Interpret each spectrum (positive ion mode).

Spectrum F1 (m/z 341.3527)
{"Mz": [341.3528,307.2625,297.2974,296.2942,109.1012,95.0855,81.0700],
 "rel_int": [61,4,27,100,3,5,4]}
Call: Tentatively N-[3-(dimethylamino)propyl]hexadecanamide, CCCCCCCCCCCCCCCC(=O)NCCCN(C)C or a related isomer (C21H44N2O, [M+H]+). Class: Fatty Acyls. Confidence 0.69. Elutes at 414 s.
Peak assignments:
  95.0855: C7H11+
  296.2942: C19H38NO+ (loss of C2H7N)
  341.3528: C21H45N2O+ (precursor)
Possible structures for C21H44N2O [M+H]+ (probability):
  N-[3-(dimethylamino)propyl]hexadecanamide, CCCCCCCCCCCCCCCC(=O)NCCCN(C)C 69%
  other 31%

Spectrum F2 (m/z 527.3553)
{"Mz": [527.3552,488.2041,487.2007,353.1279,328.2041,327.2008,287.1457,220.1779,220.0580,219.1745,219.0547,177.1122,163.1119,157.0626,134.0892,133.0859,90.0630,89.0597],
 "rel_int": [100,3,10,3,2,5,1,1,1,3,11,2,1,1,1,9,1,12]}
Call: Likely formula C27H52O8 ([M+Na]+, ion C27H52NaO8+). This ion alone may not settle the call. Confidence 0.89. Elutes at 414 s.
Peak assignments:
  163.1119: C11H15O+
  219.1745: C15H23O+
  287.1457: C12H24NaO6+
  327.2008: C14H31O8+
  527.3552: C27H52NaO8+ (precursor)

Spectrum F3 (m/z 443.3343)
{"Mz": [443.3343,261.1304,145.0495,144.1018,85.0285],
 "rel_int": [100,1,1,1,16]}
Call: Likely formula C23H48O6 ([M+Na]+, ion C23H48NaO6+). Class: Organooxygen compounds. This ion alone may not settle the call. Confidence 0.82. Elutes at 414 s.
Peak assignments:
  85.0285: C4H5O2+
  145.0495: C6H9O4+
  261.1304: C10H22NaO6+
  443.3343: C23H48NaO6+ (precursor)

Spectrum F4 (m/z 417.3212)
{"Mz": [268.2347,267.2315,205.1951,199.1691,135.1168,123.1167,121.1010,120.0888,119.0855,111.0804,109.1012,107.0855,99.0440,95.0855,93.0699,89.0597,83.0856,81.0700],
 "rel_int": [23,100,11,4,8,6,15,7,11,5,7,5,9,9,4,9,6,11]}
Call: Candidate ion formulas, none certain: C23H45O6+ 0.60. The first would be C23H44O6 as [M+H]+. Under C23H45O6+: fragments: 267.2315 C17H31O2+, 205.1951 C15H25+, 199.1691 C12H23O2+, 119.0855 C9H11+, 111.0804 C7H11O+, 109.1012 C8H13+, 107.0855 C8H11+, 99.0440 C5H7O2+, 95.0855 C7H11+, 83.0856 C6H11+, 81.0700 C6H9+. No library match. Elutes at 415 s.

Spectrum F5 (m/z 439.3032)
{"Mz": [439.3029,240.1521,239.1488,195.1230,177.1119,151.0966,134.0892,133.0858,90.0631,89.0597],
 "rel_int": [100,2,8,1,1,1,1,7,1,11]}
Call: Tentative composition C23H44NaO6+. Confidence 0.69. Elutes at 416 s.
Peak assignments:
  151.0966: C6H15O4+
  195.1230: C8H19O5+
  239.1488: C10H23O6+
  439.3029: C23H44NaO6+ (precursor)

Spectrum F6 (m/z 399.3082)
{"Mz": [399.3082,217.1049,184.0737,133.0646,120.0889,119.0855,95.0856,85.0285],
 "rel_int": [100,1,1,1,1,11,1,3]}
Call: Fragments with one fitting formula: 119.0855 C9H11+, 95.0856 C7H11+, 85.0285 C4H5O2+. Candidate ion formulas, none certain: C21H44NaO5+ 0.11. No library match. Elutes at 416 s.

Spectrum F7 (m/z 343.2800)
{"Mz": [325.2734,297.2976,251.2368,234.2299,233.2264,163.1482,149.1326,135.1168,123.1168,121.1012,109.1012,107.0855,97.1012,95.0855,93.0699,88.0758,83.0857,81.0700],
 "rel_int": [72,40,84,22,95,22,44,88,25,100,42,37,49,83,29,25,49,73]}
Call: Fragments with one fitting formula: 109.1012 C8H13+, 107.0855 C8H11+, 97.1012 C7H13+, 95.0855 C7H11+, 93.0699 C7H9+, 88.0758 C4H10NO+, 83.0857 C6H11+, 81.0700 C6H9+. Formula: undetermined. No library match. Elutes at 424 s.

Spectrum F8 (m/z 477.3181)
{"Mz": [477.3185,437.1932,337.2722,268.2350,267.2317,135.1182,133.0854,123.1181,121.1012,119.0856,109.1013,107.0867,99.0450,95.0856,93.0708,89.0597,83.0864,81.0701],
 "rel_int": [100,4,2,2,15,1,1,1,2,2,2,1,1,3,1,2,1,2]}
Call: Fragments with one fitting formula: 119.0856 C9H11+, 109.1013 C8H13+, 95.0856 C7H11+, 89.0597 C4H9O2+, 81.0701 C6H9+. Formula: undetermined. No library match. Elutes at 425 s.

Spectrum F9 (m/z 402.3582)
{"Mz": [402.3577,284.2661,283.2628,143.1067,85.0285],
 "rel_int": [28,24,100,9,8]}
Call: Tentatively 2-hexadecanoyloxyethyl-bis(2-hydroxyethyl)-methylazanium, CCCCCCCCCCCCCCCC(=O)OCC[N+](C)(CCO)CCO or a related isomer (C23H48NO4, [M]+). Confidence 0.69. Elutes at 426 s.
Peak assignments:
  85.0285: C4H5O2+
  143.1067: C8H15O2+
  283.2628: C18H35O2+
  402.3577: C23H48NO4+ (precursor)
Possible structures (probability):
  2-hexadecanoyloxyethyl-bis(2-hydroxyethyl)-methylazanium, CCCCCCCCCCCCCCCC(=O)OCC[N+](C)(CCO)CCO as [M]+ 69%
  2-[2-[2-(methylamino)ethoxy]ethoxy]ethyl hexadecanoate, CCCCCCCCCCCCCCCC(=O)OCCOCCOCCNC as [M+H]+ 3%
  other 28%

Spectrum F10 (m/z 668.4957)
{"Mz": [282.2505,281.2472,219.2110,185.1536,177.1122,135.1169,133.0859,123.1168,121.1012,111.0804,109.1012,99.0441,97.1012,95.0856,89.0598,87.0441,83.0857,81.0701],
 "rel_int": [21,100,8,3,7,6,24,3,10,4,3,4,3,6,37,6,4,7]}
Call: Likely formula C34H66O11 ([M+NH4]+, ion C34H70NO11+). Confidence 0.78. Elutes at 427 s.
Peak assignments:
  81.0701: C6H9+
  87.0441: C4H7O2+
  89.0598: C4H9O2+
  95.0856: C7H11+
  133.0859: C6H13O3+
  177.1122: C8H17O4+
  219.2110: C16H27+
  281.2472: C18H33O2+
Possible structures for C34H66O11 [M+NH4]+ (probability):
  CCCCCCC=CCCCCCCCC(=O)OCCOCCOCCOCCOCCOCCOCCOCCOCCO (in silico) 20%
  other 80%

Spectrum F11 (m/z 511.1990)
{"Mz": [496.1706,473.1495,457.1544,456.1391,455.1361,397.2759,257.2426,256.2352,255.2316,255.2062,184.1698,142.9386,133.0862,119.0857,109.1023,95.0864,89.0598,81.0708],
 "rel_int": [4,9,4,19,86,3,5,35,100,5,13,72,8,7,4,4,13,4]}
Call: Neutral losses: C4H8 to 455.1361. Fragments with one fitting formula: 133.0862 C6H13O3+, 119.0857 C9H11+, 89.0598 C4H9O2+. Formula: undetermined. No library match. Elutes at 428 s.

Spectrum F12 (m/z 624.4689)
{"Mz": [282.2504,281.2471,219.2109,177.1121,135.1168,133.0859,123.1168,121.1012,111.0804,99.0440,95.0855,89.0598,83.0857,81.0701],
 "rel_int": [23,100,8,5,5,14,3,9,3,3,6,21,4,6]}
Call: Likely formula C32H62O10 ([M+NH4]+, ion C32H66NO10+). Confidence 0.81. Elutes at 429 s.
Peak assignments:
  81.0701: C6H9+
  89.0598: C4H9O2+
  95.0855: C7H11+
  133.0859: C6H13O3+
  177.1121: C8H17O4+
  219.2109: C16H27+
  281.2471: C18H33O2+
Possible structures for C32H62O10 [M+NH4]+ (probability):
  CCCCCCC=CCCCCCCCC(=O)OCCOCCOCCOCCOCCOCCOCCOCCO (in silico) 20%
  other 80%

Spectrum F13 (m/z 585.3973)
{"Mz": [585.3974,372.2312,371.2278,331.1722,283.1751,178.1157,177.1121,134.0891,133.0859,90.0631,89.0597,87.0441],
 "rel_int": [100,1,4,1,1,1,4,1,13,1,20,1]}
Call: Likely formula C30H58O9 ([M+Na]+, ion C30H58NaO9+). This ion alone may not settle the call. Confidence 0.83. Elutes at 431 s.
Peak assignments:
  87.0441: C4H7O2+
  89.0597: C4H9O2+
  133.0859: C6H13O3+
  177.1121: C8H17O4+
  331.1722: C14H28NaO7+
  371.2278: C16H35O9+
  585.3974: C30H58NaO9+ (precursor)

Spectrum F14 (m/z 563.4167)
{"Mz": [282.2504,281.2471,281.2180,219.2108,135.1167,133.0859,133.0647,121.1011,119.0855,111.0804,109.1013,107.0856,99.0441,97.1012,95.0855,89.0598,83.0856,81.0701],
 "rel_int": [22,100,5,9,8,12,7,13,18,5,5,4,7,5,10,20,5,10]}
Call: Tentative composition C30H59O9+. This ion alone may not settle the call. Confidence 0.81. Elutes at 432 s.
Peak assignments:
  81.0701: C6H9+
  83.0856: C6H11+
  89.0598: C4H9O2+
  95.0855: C7H11+
  97.1012: C7H13+
  99.0441: C5H7O2+
  107.0856: C8H11+
  109.1013: C8H13+
  111.0804: C7H11O+
  119.0855: C9H11+
  133.0647: C9H9O+
  133.0859: C6H13O3+
  219.2108: C16H27+
  281.2471: C18H33O2+

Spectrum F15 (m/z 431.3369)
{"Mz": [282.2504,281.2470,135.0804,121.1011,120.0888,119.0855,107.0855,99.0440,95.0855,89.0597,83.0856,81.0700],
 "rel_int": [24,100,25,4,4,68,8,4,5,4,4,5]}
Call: Candidate ion formulas, none certain: C24H47O6+ 0.57. The first would be C24H46O6 as [M+H]+. Under C24H47O6+: peaks explained: 281.2470 C18H33O2+, 135.0804 C9H11O+, 119.0855 C9H11+, 107.0855 C8H11+, 95.0855 C7H11+, 83.0856 C6H11+, 81.0700 C6H9+. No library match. Elutes at 433 s.

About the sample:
Listed for the study as a whole: Homo sapiens, Propionibacterium acnes
Acquired on: Q Exactive
Preparation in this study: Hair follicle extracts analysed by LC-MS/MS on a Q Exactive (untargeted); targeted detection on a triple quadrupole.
Project: hair follicles propimycin detection
Repository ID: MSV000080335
